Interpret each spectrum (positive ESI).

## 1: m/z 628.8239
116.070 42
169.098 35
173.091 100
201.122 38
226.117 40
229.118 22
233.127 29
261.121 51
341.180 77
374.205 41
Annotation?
By mass alone: 116.070 C5H10NO2+. RT 3.9 min.

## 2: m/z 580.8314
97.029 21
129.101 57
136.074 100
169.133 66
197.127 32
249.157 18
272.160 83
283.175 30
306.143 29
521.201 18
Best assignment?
No confident match or formula. RT 3.9 min.

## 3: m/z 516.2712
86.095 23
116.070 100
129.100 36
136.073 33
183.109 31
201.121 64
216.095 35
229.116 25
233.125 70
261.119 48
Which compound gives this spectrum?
Tentative composition C27H38N3O7+. Another ion of the same compound would help confirm this. RT 4.0 min.
Peak formulas, by exact mass: 229.116 = C10H17N2O4+; 201.121 = C9H17N2O3+; 116.070 = C5H10NO2+; 86.095 = C5H12N+

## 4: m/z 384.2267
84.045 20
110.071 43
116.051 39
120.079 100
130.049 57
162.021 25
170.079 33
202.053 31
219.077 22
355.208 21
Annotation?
By mass alone: 84.045 C4H6NO+. Possible markers: 84.045 (glutamate or glutamine fragment). RT 4.0 min.

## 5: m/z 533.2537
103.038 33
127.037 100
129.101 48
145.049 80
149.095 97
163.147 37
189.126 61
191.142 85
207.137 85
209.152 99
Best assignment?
Precursor loses C12H20O10 to 209.152. By mass alone: 103.038 C4H7O3+. RT 4.0 min.

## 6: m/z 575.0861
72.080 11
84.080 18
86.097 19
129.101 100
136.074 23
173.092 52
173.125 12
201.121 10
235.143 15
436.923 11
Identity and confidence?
By mass alone: 86.097 C5H12N+, 84.080 C5H10N+, 72.080 C4H10N+. Possible markers: 86.097 (leucine or isoleucine immonium), 84.080 (lysine or pipecolate immonium). RT 4.0 min.

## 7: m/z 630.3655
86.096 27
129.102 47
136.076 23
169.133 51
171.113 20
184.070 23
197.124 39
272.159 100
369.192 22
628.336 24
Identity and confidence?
Tentative composition C26H57NNaO14+. Another ion of the same compound would help confirm this. RT 4.0 min.

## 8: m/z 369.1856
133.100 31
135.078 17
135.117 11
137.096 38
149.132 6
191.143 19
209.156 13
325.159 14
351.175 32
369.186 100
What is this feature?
Candidate ion formulas, none certain: C14H29N2O9+, score 0.60; C17H30NaO7+, score 0.31. If right, neutral C14H28N2O9, [M+H]+. Under C14H29N2O9+: main product ions: 351.175 C14H27N2O8+, 325.159 C12H25N2O8+, 209.156 C13H21O2+, 191.143 C13H19O+, 149.132 C11H17+, 137.096 C9H13O+, 135.117 C10H15+, 133.100 C10H13+. Precursor loses H2O to 351.175. RT 4.0 min.

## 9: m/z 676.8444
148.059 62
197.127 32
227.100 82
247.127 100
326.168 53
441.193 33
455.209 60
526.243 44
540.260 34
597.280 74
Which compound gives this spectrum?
Unknown. RT 4.1 min.

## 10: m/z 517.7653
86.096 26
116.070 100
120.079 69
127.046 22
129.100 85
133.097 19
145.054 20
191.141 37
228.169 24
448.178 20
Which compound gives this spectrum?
By mass alone: 116.070 C5H10NO2+, 86.096 C5H12N+. Possible markers: 86.096 (leucine or isoleucine immonium). RT 4.2 min.

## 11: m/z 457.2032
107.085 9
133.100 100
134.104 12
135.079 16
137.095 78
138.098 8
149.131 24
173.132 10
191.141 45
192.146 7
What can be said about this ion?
Composition C22H33O10+; not identified further. A better scan would help confirm this. RT 4.2 min.
Peak formulas, by exact mass: 191.141 = C13H19O+; 173.132 = C13H17+; 149.131 = C11H17+; 137.095 = C9H13O+; 135.079 = C9H11O+; 133.100 = C10H13+; 107.085 = C8H11+

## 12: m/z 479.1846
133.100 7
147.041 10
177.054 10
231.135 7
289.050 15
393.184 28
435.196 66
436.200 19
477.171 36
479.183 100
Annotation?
Precursor loses CO2 to 435.196, C3H2O3 to 393.184. RT 4.2 min.

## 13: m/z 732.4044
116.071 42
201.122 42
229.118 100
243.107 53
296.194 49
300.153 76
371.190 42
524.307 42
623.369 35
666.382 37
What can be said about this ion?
By mass alone: 116.071 C5H10NO2+. RT 4.3 min.

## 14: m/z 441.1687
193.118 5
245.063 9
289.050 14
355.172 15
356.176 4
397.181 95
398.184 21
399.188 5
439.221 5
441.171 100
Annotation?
Ion C19H30NaO10+, likely [M+Na]+ of C19H30O10; structure open. RT 4.3 min.
Peak formulas, by exact mass: 441.171 = C19H30NaO10+ (precursor); 397.181 = C18H30NaO8+; 355.172 = C16H28NaO7+; 289.050 = C9H14NaO9+; 245.063 = C8H14NaO7+; 193.118 = C10H18NaO2+

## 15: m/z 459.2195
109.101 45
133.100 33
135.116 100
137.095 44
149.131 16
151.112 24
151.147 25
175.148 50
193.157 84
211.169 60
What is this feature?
[M+H]+ of C22H34O10; a weak lead is CC1=CC(=O)CC(C)(C)C1CCC(C)OC1OC(COC(=O)CC(=O)O)C(O)C(O)C1O or something close to it. RT 4.3 min.
Chance of each structure for C22H34O10 [M+H]+: 67% CC1=CC(=O)CC(C)(C)C1CCC(C)OC1OC(COC(=O)CC(=O)O)C(O)C(O)C1O; 33% not listed
Peak formulas, by exact mass: 211.169 = C13H23O2+; 193.157 = C13H21O+; 175.148 = C13H19+; 151.147 = C11H19+; 151.112 = C10H15O+; 149.131 = C11H17+; 137.095 = C9H13O+; 135.116 = C10H15+; 133.100 = C10H13+; 109.101 = C8H13+

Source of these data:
Source given for the study: food metagenome
Mass spectrometer: maXis
Sample metadata: extract: ethanol-water; material: food; method: C18 reverse phase, positive ESI, maXis Impact HD
Data set: GFOP - Food - Plate1-26;28
